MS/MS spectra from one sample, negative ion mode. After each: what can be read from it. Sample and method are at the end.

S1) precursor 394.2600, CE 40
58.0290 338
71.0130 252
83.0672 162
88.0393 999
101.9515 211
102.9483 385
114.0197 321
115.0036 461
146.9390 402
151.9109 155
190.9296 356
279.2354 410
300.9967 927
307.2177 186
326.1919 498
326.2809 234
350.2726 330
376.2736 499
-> Likely formula C22H37NO5 ([M-H]-, ion C22H36NO5-). The spectrum may be mixed. Elutes at 8.8 min.

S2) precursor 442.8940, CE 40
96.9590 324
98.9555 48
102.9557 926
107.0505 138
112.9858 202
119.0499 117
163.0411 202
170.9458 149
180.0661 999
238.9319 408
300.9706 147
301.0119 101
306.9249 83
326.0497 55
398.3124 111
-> Likely inorganic or metal-containing ion. Confidence 0.80. The spectrum may be mixed. Elutes at 8.8 min.

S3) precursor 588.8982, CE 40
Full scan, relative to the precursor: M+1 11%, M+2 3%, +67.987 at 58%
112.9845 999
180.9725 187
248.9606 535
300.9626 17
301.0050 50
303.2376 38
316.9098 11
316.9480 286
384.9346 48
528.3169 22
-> Likely inorganic or metal-containing ion. Confidence 0.80. Elutes at 8.9 min.

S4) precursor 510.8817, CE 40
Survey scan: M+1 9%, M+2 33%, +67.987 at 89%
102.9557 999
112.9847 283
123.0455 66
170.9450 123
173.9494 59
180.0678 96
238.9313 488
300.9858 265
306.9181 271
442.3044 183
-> Likely inorganic or metal-containing ion. Confidence 0.80. Elutes at 8.9 min.

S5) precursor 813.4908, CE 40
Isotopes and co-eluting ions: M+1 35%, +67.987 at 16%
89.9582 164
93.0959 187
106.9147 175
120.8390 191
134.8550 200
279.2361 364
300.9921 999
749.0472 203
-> Best ion formula, uncertain: C43H74O12P-. This ion alone may not settle the call. Some main peaks are unassigned, so the spectrum may be mixed. Elutes at 8.9 min.

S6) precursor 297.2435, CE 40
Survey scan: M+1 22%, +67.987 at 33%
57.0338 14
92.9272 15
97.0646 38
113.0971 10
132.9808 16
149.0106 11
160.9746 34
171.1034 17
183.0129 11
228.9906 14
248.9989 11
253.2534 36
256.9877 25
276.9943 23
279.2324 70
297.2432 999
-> Composition C18H33O3-; not identified further. Elutes at 8.9 min.

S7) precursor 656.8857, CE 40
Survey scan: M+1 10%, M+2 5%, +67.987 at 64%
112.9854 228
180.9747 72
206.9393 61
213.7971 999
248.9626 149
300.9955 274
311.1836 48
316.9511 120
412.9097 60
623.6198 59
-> Likely inorganic or metal-containing ion. Confidence 0.80. Elutes at 8.9 min.

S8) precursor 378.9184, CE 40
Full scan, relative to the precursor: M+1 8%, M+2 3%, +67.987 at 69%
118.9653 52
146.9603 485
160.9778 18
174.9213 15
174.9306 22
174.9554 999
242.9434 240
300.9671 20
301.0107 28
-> Likely inorganic or metal-containing ion. Confidence 0.80. Elutes at 8.9 min.

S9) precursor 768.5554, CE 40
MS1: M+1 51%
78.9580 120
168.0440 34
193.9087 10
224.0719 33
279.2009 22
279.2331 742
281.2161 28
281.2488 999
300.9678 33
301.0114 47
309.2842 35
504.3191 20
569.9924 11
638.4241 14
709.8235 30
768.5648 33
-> Best ion formula, uncertain: C43H79NO8P-. This ion alone may not settle the call. Elutes at 8.8 min.

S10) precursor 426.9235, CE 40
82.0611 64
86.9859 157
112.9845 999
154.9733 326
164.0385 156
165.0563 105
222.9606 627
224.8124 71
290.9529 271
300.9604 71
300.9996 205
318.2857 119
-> Likely inorganic or metal-containing ion. Confidence 0.80. The spectrum may be mixed. Elutes at 8.9 min.

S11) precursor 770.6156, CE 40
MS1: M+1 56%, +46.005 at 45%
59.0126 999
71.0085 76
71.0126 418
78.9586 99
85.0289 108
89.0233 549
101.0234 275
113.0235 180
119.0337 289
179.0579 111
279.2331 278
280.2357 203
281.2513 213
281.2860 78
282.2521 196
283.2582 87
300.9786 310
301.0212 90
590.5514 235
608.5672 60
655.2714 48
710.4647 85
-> Probably HexCer 38:1;O3, C44H85NO9, as [M-H]-. A better scan would help confirm this. Confidence 0.74. Elutes at 9.0 min.
Peak formulas, by exact mass: m/z 59.0126 C2H3O2-; m/z 71.0126 C3H3O2-; m/z 85.0289 C4H5O2-; m/z 89.0233 C3H5O3-; m/z 101.0234 C4H5O3-; m/z 113.0235 C5H5O3-; m/z 119.0337 C4H7O4-; m/z 179.0579 C9H9NO3-•

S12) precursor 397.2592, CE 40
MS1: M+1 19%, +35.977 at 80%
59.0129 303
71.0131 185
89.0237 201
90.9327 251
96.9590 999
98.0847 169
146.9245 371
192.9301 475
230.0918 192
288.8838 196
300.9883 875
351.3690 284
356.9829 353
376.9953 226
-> Best ion formula, uncertain: C22H37O6-. A better scan would help confirm this. Elutes at 8.9 min.

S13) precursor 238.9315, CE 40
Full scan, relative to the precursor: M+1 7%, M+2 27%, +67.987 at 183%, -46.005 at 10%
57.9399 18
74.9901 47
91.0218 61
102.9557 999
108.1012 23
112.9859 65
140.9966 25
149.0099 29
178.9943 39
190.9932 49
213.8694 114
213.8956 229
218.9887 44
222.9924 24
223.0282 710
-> Reads as salt cluster ion (C3H3O6ClNa3-). Confidence 0.93. Elutes at 8.9 min.

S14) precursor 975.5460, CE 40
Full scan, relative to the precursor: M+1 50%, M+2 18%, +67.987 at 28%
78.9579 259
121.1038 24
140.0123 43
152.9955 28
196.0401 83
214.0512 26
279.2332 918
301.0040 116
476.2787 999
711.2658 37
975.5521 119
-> A weak lead: PI 36:2, C45H83O13P, [M+CF3COO]-. This ion alone may not settle the call. Confidence 0.53. Elutes at 9.0 min.
Peak formulas, by exact mass: m/z 78.9579 O3P-; m/z 279.2332 C15H32FO3-

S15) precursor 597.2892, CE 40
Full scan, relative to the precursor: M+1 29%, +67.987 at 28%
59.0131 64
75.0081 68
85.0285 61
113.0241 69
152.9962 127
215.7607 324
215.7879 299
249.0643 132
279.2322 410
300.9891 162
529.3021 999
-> Unknown. Elutes at 8.8 min.

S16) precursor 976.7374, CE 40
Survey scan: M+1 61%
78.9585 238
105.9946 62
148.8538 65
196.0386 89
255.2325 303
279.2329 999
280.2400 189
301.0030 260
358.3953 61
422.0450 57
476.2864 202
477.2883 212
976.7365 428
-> Best ion formula, uncertain: C57H103NO9P-. Elutes at 8.9 min.

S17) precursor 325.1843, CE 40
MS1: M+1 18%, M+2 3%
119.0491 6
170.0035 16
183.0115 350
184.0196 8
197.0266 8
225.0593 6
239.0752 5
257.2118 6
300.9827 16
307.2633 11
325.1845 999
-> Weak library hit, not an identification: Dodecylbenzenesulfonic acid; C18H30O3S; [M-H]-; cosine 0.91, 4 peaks. Candidate ion formulas, none certain: C18H29O3S- (score 0.59, explains 62%). Top candidate: [M-H]- of C18H30O3S. Elutes at 9.0 min.

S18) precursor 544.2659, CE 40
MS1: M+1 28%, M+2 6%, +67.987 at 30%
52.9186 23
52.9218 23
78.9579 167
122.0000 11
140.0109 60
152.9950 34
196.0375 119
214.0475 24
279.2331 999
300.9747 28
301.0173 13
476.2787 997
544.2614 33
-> Composition C24H44NNaO9P-; not identified further. This ion alone may not settle the call. Elutes at 8.9 min.

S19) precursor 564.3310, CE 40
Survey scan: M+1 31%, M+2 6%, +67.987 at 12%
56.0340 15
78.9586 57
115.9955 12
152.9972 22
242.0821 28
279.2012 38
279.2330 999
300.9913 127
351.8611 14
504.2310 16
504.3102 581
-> Composition C27H51NO9P-; not identified further. Elutes at 9.0 min.

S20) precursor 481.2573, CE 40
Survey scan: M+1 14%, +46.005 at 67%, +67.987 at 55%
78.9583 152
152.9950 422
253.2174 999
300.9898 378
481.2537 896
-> Composition C22H42O9P-; not identified further. Elutes at 8.9 min.

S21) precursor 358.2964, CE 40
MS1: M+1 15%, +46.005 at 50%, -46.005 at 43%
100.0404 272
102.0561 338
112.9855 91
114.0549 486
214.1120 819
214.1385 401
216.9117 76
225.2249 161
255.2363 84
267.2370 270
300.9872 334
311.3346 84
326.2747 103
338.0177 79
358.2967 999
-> Not annotated. Elutes at 8.9 min.

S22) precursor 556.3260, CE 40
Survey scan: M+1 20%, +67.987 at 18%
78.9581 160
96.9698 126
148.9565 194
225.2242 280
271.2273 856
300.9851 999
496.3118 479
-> Composition C25H51NO10P-; not identified further. A better scan would help confirm this. Elutes at 8.9 min.

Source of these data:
Source: Triticum aestivum
Instrument: Thermo Q Exactive HF-X Orbitrap
Strain: Zhoumai 22
Extract: 80% methanol
Material: grain
Method: negative polarity, C18
This injection: cultivar: ZM22; sample source: wheat grains
Dataset: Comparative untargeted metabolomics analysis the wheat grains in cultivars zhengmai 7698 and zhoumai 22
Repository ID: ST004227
